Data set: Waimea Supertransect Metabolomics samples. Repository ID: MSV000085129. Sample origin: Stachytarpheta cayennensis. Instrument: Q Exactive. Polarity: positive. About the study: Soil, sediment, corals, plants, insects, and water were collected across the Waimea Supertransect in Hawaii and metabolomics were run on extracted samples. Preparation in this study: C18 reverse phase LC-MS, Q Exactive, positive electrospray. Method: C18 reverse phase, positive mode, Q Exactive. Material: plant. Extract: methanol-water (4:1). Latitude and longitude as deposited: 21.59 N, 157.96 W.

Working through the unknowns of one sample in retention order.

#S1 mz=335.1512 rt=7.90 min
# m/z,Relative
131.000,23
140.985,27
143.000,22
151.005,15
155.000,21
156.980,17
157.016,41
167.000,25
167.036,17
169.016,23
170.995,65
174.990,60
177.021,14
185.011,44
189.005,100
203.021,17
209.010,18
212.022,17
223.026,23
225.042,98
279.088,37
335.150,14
Likely nickel adduct ion: NiC16H27N3O+.

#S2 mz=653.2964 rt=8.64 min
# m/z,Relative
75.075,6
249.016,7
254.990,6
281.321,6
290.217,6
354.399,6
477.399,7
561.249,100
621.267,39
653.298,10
Tentative composition C37H41N4O7+.
Annotated peaks: 653.298: C37H41N4O7+ (precursor) | 561.249: C34H33N4O4+ (loss of C3H8O3)

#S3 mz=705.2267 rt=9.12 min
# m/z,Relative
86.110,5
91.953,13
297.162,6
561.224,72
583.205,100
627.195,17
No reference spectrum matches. Ranked ion formulas (unconfirmed): C35H40F2O11P+, score 0.81. Top candidate: [M+H]+ of C35H39F2O11P. Assuming C35H40F2O11P+: assigned ions: 627.195 C33H34F2O8P+, 583.205 C32H34F2O6P+, 561.224 C29H38O9P+.

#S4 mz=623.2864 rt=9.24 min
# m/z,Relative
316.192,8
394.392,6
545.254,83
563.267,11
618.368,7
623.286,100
C36H39N4O6+; most likely C36H38N4O6 as [M+H]+. No structure assigned. Likely class: Tetrapyrroles and derivatives. This scan alone may not settle the call.
Structure candidates for C36H38N4O6 [M+H]+, most likely first: C=Cc1c(C)c2cc3nc(cc4nc(cc5[nH]c(cc1[nH]2)c(C)c5CCC(=O)O)C(CCC(=O)O)=C4C)C(C)=C3C(C)OC(C)=O: 0.12 | C=Cc1c(C)c2cc3nc(cc4nc(cc5[nH]c(cc1[nH]2)c(C)c5C(C)OC(C)=O)C(C)=C4CCC(=O)O)C(CCC(=O)O)=C3C: 0.10 | C=Cc1c(C)c2cc3nc(c(CC(=O)OC)c4nc(cc5[nH]c(cc1[nH]2)c(C)c5CC)C(C)=C4C(=O)OC)C(CCC(=O)O)=C3C: 0.08 | something else: 0.70
Annotated peaks: 623.286: C36H39N4O6+ (precursor) | 545.254: C34H33N4O3+ (loss of C2H6O3) | 316.192: C19H26NO3+

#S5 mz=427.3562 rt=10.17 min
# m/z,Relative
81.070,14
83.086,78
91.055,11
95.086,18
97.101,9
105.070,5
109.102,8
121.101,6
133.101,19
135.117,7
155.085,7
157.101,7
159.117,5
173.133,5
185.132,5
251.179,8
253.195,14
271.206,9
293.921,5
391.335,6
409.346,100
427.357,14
C29H47O2+; most likely C29H46O2 as [M+H]+. No structure assigned.
Structure candidates for C29H46O2 [M+H]+, most likely first: 7-Oxostigmasterol, CCC(C=CC(C)C1CCC2C3C(=O)C=C4CC(O)CCC4(C)C3CCC12C)C(C)C: 0.16 | 6-Hydroxystigmasta-4,22-dien-3-one, CCC(C=CC(C)C1CCC2C3CC(O)C4=CC(=O)CCC4(C)C3CCC12C)C(C)C: 0.13 | CCC(C=CC(C)C1CCC2C3CC(=O)C4CC5OC5CC4(C)C3CCC12C)C(C)C: 0.10 | something else: 0.61
Annotated peaks: 427.357: C29H47O2+ (precursor) | 271.206: C19H27O+ | 253.195: C19H25+ | 173.133: C13H17+ | 159.117: C12H15+ | 157.101: C12H13+ | 155.085: C12H11+ | 135.117: C10H15+ | 133.101: C10H13+ | 121.101: C9H13+ | 109.102: C8H13+ | 105.070: C8H9+ | 97.101: C7H13+ | 95.086: C7H11+ | 91.055: C7H7+ | 83.086: C6H11+ | 81.070: C6H9+

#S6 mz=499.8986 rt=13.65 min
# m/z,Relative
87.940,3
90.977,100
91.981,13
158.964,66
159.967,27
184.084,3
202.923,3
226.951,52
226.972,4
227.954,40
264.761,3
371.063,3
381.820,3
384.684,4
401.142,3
Likely inorganic or metal-containing ion.

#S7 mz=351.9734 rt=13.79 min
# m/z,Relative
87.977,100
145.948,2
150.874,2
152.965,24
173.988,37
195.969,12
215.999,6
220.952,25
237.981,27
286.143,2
Likely inorganic or metal-containing ion.
